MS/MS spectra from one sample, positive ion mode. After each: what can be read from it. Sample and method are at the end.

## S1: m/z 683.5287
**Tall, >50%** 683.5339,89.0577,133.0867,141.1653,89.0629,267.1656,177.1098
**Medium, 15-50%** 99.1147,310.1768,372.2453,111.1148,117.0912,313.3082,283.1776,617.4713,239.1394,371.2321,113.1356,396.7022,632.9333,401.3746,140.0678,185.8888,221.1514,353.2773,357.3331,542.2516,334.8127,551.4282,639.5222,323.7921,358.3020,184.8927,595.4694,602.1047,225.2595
Tentative composition C36H75O11+. This ion alone may not settle the call. Much of the strong signal is not assigned to this ion. Observed at 8.2 min.

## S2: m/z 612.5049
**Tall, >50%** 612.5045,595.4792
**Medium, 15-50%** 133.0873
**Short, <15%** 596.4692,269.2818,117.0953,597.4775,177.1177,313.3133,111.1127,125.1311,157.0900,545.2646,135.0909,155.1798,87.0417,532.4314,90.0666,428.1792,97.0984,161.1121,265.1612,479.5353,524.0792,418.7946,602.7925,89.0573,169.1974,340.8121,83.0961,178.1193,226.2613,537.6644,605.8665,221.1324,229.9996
Tentative composition C32H70NO9+. Confidence 0.74. Observed at 8.2 min.
Annotated peaks: 125.1311 = C9H17+; 155.1798 = C11H23+; 221.1324 = C17H17+; 269.2818 = C18H37O+; 595.4792 = C32H67O9+; 596.4692 = C31H66NO9+; 612.5045 = precursor

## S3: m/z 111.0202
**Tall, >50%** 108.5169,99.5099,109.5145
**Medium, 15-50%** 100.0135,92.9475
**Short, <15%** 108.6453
Tentative composition C2H8O3P+. A better scan would help confirm this. Much of the strong signal is not assigned to this ion. Observed at 8.2 min.

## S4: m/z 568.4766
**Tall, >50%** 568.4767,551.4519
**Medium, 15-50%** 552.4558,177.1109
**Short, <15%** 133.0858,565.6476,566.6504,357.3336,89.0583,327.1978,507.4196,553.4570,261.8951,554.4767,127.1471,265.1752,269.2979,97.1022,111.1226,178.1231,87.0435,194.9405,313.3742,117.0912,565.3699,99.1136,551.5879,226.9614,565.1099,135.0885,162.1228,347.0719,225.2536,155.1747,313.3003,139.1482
[M+NH4]+ of C30H62O8; a weak lead is CCCCCCCCCCCCCCCCOCCOCCOCCOCCOCCOCCOCCO or something close to it. A better scan would help confirm this. Confidence 0.60. Observed at 8.2 min.
Ranked candidates for C30H62O8 [M+NH4]+: CCCCCCCCCCCCCCCCOCCOCCOCCOCCOCCOCCOCCO 0.60; something else 0.40
Annotated peaks: 87.0435 = C4H7O2+; 97.1022 = C7H13+; 117.0912 = C6H13O2+; 127.1471 = C9H19+; 139.1482 = C10H19+; 178.1231 = C11H16NO+; 551.4519 = C30H63O8+; 568.4767 = precursor

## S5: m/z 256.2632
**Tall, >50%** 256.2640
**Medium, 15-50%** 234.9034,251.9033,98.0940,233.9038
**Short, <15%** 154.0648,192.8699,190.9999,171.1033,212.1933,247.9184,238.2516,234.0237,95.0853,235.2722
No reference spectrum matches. No formula scored well. Precursor loses H2O to 238.2516. Observed at 8.3 min.

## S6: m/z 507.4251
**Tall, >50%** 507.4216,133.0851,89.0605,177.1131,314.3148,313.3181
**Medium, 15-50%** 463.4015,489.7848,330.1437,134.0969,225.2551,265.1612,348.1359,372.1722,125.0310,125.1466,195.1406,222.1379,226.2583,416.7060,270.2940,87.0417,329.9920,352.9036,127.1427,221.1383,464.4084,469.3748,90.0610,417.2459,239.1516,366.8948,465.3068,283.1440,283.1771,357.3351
Composition C28H59O7+; not identified further. A better scan would help confirm this. Much of the strong signal is not assigned to this ion. Observed at 8.3 min.

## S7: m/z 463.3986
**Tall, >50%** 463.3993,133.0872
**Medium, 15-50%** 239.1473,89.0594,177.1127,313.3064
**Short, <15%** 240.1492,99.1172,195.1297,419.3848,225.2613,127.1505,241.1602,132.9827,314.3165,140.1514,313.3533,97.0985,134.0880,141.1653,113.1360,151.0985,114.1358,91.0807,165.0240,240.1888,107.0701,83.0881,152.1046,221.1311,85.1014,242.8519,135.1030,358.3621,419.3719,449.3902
[M+H]+ of C26H54O6; a weak lead is 2-[2-[2-[2-(2-hexadecoxyethoxy)ethoxy]ethoxy]ethoxy]ethanol, CCCCCCCCCCCCCCCCOCCOCCOCCOCCOCCO or something close to it. Confidence 0.51. Observed at 8.3 min.
Ranked candidates for C26H54O6 [M+H]+: 2-[2-[2-[2-(2-hexadecoxyethoxy)ethoxy]ethoxy]ethoxy]ethanol, CCCCCCCCCCCCCCCCOCCOCCOCCOCCOCCO 0.42; something else 0.58
Annotated peaks: 85.1014 = C6H13+; 99.1172 = C7H15+; 107.0701 = C4H11O3+; 239.1473 = C10H23O6+; 419.3719 = C24H51O5+; 463.3993 = precursor

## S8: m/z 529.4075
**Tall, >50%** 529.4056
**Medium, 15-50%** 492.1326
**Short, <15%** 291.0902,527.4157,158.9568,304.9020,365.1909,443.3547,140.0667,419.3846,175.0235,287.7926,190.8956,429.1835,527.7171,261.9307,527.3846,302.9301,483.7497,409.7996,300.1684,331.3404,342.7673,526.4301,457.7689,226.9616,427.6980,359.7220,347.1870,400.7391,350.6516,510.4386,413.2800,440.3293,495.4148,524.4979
Composition C28H58NaO7+; not identified further. This ion alone may not settle the call. Observed at 8.3 min.

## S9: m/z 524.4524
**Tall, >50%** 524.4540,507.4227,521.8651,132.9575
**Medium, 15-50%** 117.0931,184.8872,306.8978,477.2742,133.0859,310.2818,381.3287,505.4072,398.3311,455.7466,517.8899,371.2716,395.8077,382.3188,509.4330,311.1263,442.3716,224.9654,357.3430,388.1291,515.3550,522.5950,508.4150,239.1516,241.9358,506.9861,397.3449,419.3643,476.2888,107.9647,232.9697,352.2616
Composition C28H62NO7+; not identified further. A better scan would help confirm this. Much of the strong signal is not assigned to this ion. Observed at 8.3 min.

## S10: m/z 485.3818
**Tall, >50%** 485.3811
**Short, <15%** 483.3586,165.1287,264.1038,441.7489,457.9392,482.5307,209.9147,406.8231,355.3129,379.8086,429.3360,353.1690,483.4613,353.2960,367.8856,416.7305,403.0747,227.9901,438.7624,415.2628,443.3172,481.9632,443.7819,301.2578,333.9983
Composition C26H54NaO6+; not identified further. This ion alone may not settle the call. Observed at 8.4 min.

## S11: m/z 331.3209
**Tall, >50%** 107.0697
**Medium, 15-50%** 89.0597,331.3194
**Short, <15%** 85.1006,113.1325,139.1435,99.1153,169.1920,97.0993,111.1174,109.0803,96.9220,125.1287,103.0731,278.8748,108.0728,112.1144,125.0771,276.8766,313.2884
Tentative composition C20H43O3+. This ion alone may not settle the call. Confidence 0.84. Observed at 8.4 min.
Annotated peaks: 85.1006 = C6H13+; 107.0697 = C4H11O3+; 111.1174 = C8H15+; 113.1325 = C8H17+; 331.3194 = precursor

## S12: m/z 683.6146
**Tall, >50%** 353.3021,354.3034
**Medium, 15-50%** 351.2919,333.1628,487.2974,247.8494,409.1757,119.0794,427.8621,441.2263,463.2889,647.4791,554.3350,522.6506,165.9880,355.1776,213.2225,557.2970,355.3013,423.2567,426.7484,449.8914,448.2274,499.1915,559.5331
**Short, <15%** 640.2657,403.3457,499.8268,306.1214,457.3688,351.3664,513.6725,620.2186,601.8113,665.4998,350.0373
Tentative composition C40H84NaO6+. This ion alone may not settle the call. Much of the strong signal is not assigned to this ion. Observed at 8.4 min.

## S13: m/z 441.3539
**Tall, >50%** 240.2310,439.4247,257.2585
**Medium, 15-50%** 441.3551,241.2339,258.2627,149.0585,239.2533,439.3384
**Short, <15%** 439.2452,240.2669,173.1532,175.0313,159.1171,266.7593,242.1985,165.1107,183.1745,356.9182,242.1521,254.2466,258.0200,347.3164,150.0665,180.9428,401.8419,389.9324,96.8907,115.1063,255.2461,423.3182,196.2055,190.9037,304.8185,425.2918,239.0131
Tentative composition C24H50NaO5+. This ion alone may not settle the call. Much of the strong signal is not assigned to this ion. Observed at 8.4 min.

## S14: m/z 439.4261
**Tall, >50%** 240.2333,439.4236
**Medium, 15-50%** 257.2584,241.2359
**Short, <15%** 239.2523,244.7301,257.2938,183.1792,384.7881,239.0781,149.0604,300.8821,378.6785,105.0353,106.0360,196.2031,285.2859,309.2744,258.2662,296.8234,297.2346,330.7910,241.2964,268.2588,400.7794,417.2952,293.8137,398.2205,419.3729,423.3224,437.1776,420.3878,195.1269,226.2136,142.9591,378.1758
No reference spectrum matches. Tentative formulas, best first: C27H55N2O2+, score 0.17. Observed at 8.4 min.

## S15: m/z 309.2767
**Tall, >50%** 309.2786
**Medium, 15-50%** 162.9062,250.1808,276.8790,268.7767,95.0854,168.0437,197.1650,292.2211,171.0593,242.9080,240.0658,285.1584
Tentative composition C20H37O2+. A better scan would help confirm this. Much of the strong signal is not assigned to this ion. Observed at 8.4 min.

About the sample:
Organism listed for the study: Homo sapiens
Mass spectrometer: maXis
Material: personal beauty product
Method: UPLC-Q-TOF maXis positive mode
Dataset: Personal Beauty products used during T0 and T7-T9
